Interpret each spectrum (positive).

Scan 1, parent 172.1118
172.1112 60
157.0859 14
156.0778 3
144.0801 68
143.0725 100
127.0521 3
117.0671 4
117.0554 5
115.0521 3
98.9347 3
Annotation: Best ion formula, uncertain: C12H14N+. The call may need more than this one scan.
Annotated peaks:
172.1112 C12H14N+ precursor
144.0801 C10H10N+ (C2H4 lost)
143.0725 C10H9N+•
Possible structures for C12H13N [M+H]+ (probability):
CCc1c[nH]cc1-c1ccccc1 (in silico) (0.09)
N-ethylnaphthalen-1-amine, CCNc1cccc2ccccc12 (0.09)
N-ethylnaphthalen-2-amine, CCNc1ccc2ccccc2c1 (0.06)
something else (0.76)

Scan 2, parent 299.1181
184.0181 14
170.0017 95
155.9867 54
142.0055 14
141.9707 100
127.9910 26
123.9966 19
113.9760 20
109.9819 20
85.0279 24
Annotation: Probably not a sample metabolite as such: iron adduct ion, FeC13H25NO3+.

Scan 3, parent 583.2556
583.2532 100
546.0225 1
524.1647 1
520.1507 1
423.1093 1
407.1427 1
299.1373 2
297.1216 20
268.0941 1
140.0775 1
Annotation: Likely formula C33H34N4O6 ([M+H]+, ion C33H35N4O6+).
Annotated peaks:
583.2532 C33H35N4O6+ precursor
407.1427 C31H19O+
299.1373 C17H19N2O3+
297.1216 C17H17N2O3+
Possible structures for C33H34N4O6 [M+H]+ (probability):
C=CC1=C(C)C(=O)NC1=Cc1[nH]c(Cc2[nH]c3c(c2CCC(=O)O)C(C)C2=C(C=C)C(=O)NC2=C3)c(CCC(=O)O)c1C (0.15)
something else (0.85)

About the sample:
Species: Homo sapiens
Mass spectrometer: 6545 Q-TOF LC/MS
Dataset: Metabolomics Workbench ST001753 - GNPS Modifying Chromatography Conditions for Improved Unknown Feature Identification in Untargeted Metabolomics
